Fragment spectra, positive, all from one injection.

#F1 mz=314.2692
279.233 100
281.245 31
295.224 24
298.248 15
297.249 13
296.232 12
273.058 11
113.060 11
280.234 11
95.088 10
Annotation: Best ion formula, uncertain: C18H36NO3+. Elutes at 5.1 min.
Candidates for C18H32O3 [M+NH4]+, with the chance of each: 3-oxo-2-pentyl-cyclopentaneoctanoic acid, CCCCCC1C(=O)CCC1CCCCCCCC(=O)O 0.13 | 6-(2-hexyl-6-oxocyclohexyl)hexanoic acid, CCCCCCC1CCCC(=O)C1CCCCCC(=O)O 0.03 | something else 0.84
Annotated peaks: 279.233: C18H31O2+ (loss of H2O + NH3) | 113.060: C6H9O2+ | 95.088: C7H11+

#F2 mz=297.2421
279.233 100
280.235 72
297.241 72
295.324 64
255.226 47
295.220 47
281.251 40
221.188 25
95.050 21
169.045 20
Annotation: Best ion formula, uncertain: C18H33O3+. Much of the strong signal is not assigned to this ion. Elutes at 5.2 min.

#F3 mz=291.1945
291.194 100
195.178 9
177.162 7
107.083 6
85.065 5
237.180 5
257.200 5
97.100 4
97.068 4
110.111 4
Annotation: Best ion formula, uncertain: C16H28NaO3+. Another ion of the same compound would help confirm this. Elutes at 5.2 min.

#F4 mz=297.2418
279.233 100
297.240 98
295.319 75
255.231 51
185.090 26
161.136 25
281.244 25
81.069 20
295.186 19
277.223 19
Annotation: A weak lead: FA 18:2;O, C18H32O3, [M+H]+. Elutes at 5.2 min.

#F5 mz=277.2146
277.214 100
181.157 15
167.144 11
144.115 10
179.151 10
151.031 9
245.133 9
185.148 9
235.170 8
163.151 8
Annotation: Ranked ion formulas (unconfirmed): C18H29O2+ 0.22. Elutes at 5.1 min.

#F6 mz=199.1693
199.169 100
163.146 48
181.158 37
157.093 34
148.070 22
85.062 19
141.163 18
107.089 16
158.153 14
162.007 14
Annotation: Composition C12H23O2+; not identified further. Elutes at 5.1 min.

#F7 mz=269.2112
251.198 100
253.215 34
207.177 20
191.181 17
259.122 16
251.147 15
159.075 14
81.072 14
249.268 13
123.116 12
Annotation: Best ion formula, uncertain: C16H29O3+. Elutes at 5.1 min.

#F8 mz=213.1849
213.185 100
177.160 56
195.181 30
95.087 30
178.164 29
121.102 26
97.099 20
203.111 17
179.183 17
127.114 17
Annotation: Composition C13H25O2+; not identified further. This scan alone may not settle the call. Elutes at 5.2 min.

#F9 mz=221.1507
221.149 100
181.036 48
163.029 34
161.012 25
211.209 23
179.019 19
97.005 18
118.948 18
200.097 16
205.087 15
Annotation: Composition C12H22NaO2+; not identified further. Another ion of the same compound would help confirm this. Much of the strong signal is not assigned to this ion. Elutes at 5.2 min.

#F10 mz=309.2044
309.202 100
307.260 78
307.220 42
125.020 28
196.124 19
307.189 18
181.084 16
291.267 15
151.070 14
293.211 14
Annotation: Best ion formula, uncertain: C16H30NaO4+. Another ion of the same compound would help confirm this. Elutes at 5.3 min.

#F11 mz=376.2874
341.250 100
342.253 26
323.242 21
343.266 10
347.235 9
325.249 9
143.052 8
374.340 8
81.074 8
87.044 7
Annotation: Neutral losses: H2O + NH3 to 341.250. Low-mass fragments fit 87.044 C4H7O2+. Ranked ion formulas (unconfirmed): C23H38NO3+ 0.37. Elutes at 5.2 min.

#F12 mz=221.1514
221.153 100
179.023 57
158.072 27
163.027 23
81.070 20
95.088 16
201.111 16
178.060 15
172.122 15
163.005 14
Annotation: Composition C12H22NaO2+; not identified further. Another ion of the same compound would help confirm this. Elutes at 5.2 min.

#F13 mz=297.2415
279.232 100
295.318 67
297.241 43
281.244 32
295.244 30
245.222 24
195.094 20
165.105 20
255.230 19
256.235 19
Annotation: Best ion formula, uncertain: C18H33O3+. This scan alone may not settle the call. Much of the strong signal is not assigned to this ion. Elutes at 5.2 min.

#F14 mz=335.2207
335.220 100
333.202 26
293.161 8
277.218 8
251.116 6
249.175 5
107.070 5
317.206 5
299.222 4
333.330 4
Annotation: Low-mass fragments fit 107.070 C4H11O3+. Elutes at 5.2 min.

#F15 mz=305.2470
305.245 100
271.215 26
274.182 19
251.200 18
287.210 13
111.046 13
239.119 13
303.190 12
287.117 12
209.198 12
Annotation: Best ion formula, uncertain: C20H33O2+. Elutes at 5.1 min.

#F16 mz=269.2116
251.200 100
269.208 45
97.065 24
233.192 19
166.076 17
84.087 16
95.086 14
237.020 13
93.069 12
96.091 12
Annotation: Best ion formula, uncertain: C16H29O3+. Elutes at 5.2 min.
Annotated peaks: 251.200: C16H27O2+ (loss of H2O) | 233.192: C16H25O+ (loss of 2 H2O) | 97.065: C6H9O+ | 95.086: C7H11+ | 93.069: C7H9+

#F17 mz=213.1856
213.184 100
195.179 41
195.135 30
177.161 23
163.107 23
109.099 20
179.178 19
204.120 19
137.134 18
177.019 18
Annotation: Composition C13H25O2+; not identified further. This scan alone may not settle the call. Elutes at 5.2 min.

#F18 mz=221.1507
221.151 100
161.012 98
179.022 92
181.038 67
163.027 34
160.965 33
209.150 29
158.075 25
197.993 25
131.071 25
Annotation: Composition C12H22NaO2+; not identified further. Another ion of the same compound would help confirm this. Much of the strong signal is not assigned to this ion. Elutes at 5.2 min.

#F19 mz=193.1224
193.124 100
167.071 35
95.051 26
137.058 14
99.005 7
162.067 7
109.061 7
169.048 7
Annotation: Best ion formula, uncertain: C12H17O2+. Elutes at 5.2 min.

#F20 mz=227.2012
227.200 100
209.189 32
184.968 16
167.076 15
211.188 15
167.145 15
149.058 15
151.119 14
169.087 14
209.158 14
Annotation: Best ion formula, uncertain: C14H27O2+. Much of the strong signal is not assigned to this ion. Elutes at 5.1 min.

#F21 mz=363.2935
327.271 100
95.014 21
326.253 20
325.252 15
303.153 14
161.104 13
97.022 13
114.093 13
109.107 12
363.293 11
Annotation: Neutral losses: 2 H2O to 327.271. Elutes at 5.2 min.

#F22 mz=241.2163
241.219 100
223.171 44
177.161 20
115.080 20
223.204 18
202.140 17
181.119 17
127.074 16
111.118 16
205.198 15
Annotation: Best ion formula, uncertain: C15H29O2+. Much of the strong signal is not assigned to this ion. Elutes at 5.2 min.

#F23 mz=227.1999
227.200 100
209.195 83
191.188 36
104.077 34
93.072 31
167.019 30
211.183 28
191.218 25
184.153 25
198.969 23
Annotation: Best ion formula, uncertain: C14H27O2+. This scan alone may not settle the call. Much of the strong signal is not assigned to this ion. Elutes at 5.2 min.

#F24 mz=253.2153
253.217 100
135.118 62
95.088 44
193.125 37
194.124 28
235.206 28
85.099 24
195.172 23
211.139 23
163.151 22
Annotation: Best ion formula, uncertain: C16H29O2+. Elutes at 5.1 min.

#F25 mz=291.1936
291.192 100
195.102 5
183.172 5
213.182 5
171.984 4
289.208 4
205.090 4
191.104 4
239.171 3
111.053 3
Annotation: Best ion formula, uncertain: C16H28NaO3+. Another ion of the same compound would help confirm this. Elutes at 5.2 min.

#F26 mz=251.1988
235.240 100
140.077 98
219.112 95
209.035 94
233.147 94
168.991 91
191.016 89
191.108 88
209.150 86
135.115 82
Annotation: Neutral losses: C3H6 to 209.150. Elutes at 5.3 min.

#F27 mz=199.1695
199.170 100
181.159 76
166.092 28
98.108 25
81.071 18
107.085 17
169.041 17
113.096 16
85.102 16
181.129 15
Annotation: C12H23O2+; most likely C12H22O2 as [M+H]+. No structure assigned. Elutes at 5.1 min.
Candidates for C12H22O2 [M+H]+, with the chance of each: 5-Dodecanolide, CCCCCCCC1CCCC(=O)O1 0.11 | 7-Hexyloxepan-2-one, CCCCCCC1CCCCC(=O)O1 0.09 | something else 0.80
Annotated peaks: 199.170: C12H23O2+ precursor | 181.159: C12H21O+ (loss of H2O) | 113.096: C7H13O+ (loss of C5H10O) | 107.085: C8H11+ (loss of C4H12O2) | 85.102: C6H13+ | 81.071: C6H9+

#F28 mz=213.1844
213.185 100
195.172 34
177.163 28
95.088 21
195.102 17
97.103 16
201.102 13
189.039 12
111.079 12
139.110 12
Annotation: C13H25O2+; most likely C13H24O2 as [M+H]+. No structure assigned. Elutes at 5.3 min.

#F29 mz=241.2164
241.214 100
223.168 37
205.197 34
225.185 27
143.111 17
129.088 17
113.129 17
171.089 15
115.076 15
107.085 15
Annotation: Best ion formula, uncertain: C15H29O2+. Elutes at 5.2 min.

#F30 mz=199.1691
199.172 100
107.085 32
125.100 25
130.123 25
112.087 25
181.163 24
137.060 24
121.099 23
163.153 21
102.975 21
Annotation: C12H23O2+; most likely C12H22O2 as [M+H]+. No structure assigned. Elutes at 5.1 min.

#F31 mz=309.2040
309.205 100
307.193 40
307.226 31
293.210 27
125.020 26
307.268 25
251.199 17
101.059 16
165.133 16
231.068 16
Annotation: Best ion formula, uncertain: C16H30NaO4+. Another ion of the same compound would help confirm this. Elutes at 5.2 min.

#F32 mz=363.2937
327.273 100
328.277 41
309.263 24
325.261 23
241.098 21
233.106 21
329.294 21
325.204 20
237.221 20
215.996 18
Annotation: Neutral losses: 2 H2O to 327.273, 3 H2O to 309.263. Elutes at 5.2 min.

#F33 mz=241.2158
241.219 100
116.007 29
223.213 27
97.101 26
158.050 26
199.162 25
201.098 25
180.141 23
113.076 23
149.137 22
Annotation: Best ion formula, uncertain: C15H29O2+. This scan alone may not settle the call. Much of the strong signal is not assigned to this ion. Elutes at 5.1 min.

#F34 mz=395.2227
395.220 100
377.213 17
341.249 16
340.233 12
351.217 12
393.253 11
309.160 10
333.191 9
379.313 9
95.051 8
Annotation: Neutral losses: H2O to 377.213. Elutes at 5.2 min.

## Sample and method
Acquired on: maXis
Sample: method: C18 reverse phase, ESI positive, maXis; run type: blank
Title: Shiseido skin samples
Keywords: skin, beauty products
